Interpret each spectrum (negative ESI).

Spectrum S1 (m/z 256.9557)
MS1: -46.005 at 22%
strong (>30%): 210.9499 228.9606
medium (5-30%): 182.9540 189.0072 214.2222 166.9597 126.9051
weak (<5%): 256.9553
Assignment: Likely inorganic or metal-containing ion. Retention time: 2.0 min. Collision energy 25.

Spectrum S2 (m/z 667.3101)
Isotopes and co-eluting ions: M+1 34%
strong (>30%): 599.3213
medium (5-30%): 283.2657 [C18H35O2-] 152.9957 386.8683 641.8510 252.8726 167.9104
Assignment: Tentatively the lipid LPI 18:0 (C27H53O12P, [M-H+HCOONa]-). Another ion of the same compound would help confirm this. Retention time: 2.1 min. Collision energy 25.

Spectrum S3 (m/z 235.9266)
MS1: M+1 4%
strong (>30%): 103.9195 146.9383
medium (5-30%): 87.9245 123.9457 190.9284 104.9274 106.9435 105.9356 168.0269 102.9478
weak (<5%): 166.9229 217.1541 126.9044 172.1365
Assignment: Likely inorganic or metal-containing ion. Retention time: 2.2 min. Collision energy 25.

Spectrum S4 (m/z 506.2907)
strong (>30%): 281.2495 [C18H33O2-]
medium (5-30%): 224.0696 [C7H15NO5P-]
Assignment: Ion formula probably C24H45NO8P-. The spectrum may be mixed. Retention time: 2.0 min. Collision energy 25.

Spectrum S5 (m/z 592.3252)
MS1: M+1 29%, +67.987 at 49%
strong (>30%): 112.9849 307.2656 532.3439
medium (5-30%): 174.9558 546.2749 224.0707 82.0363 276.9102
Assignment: Likely the lipid LPE O-19:1 (C24H50NO6P, [M+CF3COO]-). Another ion of the same compound would help confirm this. Retention time: 2.1 min. Collision energy 25.

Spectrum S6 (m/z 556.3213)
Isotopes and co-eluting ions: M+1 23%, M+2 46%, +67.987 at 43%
strong (>30%): 281.2497 [C18H33O2-] 506.3257 331.2656
medium (5-30%): 224.0694 214.8126 284.9319 245.2006
Assignment: Tentatively the lipid LPC 18:1 (C26H52NO7P, [M+Cl]-). Retention time: 2.0 min. Collision energy 25.

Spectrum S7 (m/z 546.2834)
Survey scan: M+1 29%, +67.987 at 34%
strong (>30%): 281.2495 [C18H33O2-] 478.2960 [C23H45NO7P-]
medium (5-30%): 196.0381 546.2767 [C24H46NNaO9P- precursor]
Assignment: Likely the lipid LPE 18:1 (C23H46NO7P, [M-H+HCOONa]-). Another ion of the same compound would help confirm this. Retention time: 2.1 min. Collision energy 25.

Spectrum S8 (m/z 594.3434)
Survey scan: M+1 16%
strong (>30%): 281.2499 [C18H33O2-] 534.3196
medium (5-30%): 548.2602 306.1710 215.2255 155.1834 175.0116 189.0900 158.8301 323.9176
Assignment: C28H53NO10P-; most likely C27H52NO8P as [M+HCOO]-. No structure assigned. Class: Glycerophospholipids. Retention time: 2.0 min. Collision energy 25.
Chance of each structure for C27H53NO8P [M+HCOO]-: CCCCCCCCC=CCCCCCCCC(=O)OCC(COP(=O)(O)OCC[N+](C)(C)C)OC=O (0.12); CCCCCCCCC=CCCCCCCCC(=O)OC(COC=O)COP(=O)(O)OCC[N+](C)(C)C (0.09); none of these (0.79)

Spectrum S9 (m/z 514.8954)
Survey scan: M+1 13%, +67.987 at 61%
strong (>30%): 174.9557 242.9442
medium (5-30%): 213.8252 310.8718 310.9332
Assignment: Likely inorganic or metal-containing ion. Retention time: 2.2 min. Collision energy 25.

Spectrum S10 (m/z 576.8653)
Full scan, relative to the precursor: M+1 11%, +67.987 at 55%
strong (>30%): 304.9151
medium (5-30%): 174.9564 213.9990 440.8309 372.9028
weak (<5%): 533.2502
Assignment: Likely inorganic or metal-containing ion. Retention time: 2.2 min. Collision energy 25.

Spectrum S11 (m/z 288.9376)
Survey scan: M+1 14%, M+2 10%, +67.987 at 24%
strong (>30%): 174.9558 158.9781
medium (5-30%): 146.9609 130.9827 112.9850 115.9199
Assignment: Likely inorganic or metal-containing ion. Retention time: 2.2 min. Collision energy 25.

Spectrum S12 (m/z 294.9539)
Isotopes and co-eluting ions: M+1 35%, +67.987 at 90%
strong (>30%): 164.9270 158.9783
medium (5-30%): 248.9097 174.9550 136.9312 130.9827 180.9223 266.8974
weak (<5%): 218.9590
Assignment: Likely inorganic or metal-containing ion. Retention time: 2.1 min. Collision energy 25.

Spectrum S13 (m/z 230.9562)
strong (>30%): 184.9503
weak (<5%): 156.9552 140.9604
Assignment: Likely inorganic or metal-containing ion. Retention time: 1.9 min. Collision energy 25.

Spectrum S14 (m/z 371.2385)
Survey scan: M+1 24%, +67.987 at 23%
strong (>30%): 337.2503 [C19H33N2O3-] 293.2606 [C18H33N2O-]
medium (5-30%): 166.9238 325.2514 [C18H33N2O3-] 174.9555 371.2371 [C19H35N2O3S- precursor] 217.0956 241.0556 203.8481
Assignment: C19H35N2O3S-; most likely C19H36N2O3S as [M-H]-. No structure assigned. Retention time: 2.2 min. Collision energy 25.

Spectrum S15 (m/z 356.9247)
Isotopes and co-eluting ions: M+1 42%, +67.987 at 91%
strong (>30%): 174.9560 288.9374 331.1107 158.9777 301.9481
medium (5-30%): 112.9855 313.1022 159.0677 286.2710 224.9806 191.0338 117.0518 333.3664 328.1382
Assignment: Likely inorganic or metal-containing ion. Retention time: 2.1 min. Collision energy 25.

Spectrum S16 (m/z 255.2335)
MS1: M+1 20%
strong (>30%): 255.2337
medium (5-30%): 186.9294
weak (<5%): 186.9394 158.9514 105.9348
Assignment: Likely inorganic or metal-containing ion. This scan alone may not settle the call. Retention time: 1.9 min. Collision energy 25.

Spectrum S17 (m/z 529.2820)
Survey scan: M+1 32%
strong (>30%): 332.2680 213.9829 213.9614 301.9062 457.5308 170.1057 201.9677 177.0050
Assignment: Ion formula probably C30H41O8-. This scan alone may not settle the call. Much of the strong signal is not assigned to this ion. Retention time: 2.0 min. Collision energy 25.

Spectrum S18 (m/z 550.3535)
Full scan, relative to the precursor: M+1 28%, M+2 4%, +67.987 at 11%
strong (>30%): 490.3324 [C25H49NO6P-]
medium (5-30%): 278.9166 224.0694 [C7H15NO5P-] 213.7979
Assignment: Tentatively the lipid LPC O-18:2 (C26H52NO6P, [M+HCOO]-). Retention time: 2.2 min. Collision energy 25.

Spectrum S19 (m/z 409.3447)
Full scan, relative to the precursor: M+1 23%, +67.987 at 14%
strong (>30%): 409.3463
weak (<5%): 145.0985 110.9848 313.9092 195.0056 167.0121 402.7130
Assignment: Ion formula probably C24H45N2O3-. This scan alone may not settle the call. Retention time: 2.1 min. Collision energy 25.

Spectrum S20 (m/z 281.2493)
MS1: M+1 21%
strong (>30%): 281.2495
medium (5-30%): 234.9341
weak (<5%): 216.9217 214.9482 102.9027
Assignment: Ion formula probably C18H33O2-. Possibly formed in the source. Retention time: 2.0 min. Collision energy 25.

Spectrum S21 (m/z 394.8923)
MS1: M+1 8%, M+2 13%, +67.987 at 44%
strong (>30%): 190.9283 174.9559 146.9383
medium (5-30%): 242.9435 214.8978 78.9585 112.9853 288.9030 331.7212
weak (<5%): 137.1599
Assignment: Likely inorganic or metal-containing ion. Retention time: 2.2 min. Collision energy 25.

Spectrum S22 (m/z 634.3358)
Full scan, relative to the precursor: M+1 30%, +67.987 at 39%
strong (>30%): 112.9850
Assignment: The ion is C28H54NNaO11P-. Another ion of the same compound would help confirm this. Retention time: 1.9 min. Collision energy 25.

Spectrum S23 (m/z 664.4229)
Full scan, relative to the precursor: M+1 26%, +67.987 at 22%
strong (>30%): 201.1132 [C10H17O4-] 255.2331 [C16H31O2-] 125.0965
medium (5-30%): 664.4255 [C33H63NO10P- precursor] 213.8853 169.0860 301.9486 368.6631
Assignment: C33H63NO10P-; most likely C33H64NO10P as [M-H]-. No structure assigned. Class: Glycerophospholipids. Retention time: 2.1 min. Collision energy 25.

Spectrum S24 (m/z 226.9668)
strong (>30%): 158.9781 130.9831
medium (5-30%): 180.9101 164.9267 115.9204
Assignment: Likely inorganic or metal-containing ion. The spectrum may be mixed. Retention time: 2.2 min. Collision energy 25.

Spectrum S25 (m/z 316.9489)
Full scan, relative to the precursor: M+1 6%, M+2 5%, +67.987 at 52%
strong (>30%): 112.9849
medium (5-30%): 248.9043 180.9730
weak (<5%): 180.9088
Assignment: Likely inorganic or metal-containing ion. Retention time: 2.2 min. Collision energy 25.

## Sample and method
Organism or sample type: Homo sapiens
Mass spectrometer: ABI Sciex 6600 TripleTOF
Preparation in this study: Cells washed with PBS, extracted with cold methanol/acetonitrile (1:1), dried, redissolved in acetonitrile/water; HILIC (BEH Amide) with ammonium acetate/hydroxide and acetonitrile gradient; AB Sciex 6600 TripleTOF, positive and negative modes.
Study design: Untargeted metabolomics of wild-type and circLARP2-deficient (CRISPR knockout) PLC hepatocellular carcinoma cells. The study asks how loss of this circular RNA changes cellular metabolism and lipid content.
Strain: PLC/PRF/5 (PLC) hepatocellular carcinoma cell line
Material: Cultured cells
Genotype: circLARP2 knockout
Run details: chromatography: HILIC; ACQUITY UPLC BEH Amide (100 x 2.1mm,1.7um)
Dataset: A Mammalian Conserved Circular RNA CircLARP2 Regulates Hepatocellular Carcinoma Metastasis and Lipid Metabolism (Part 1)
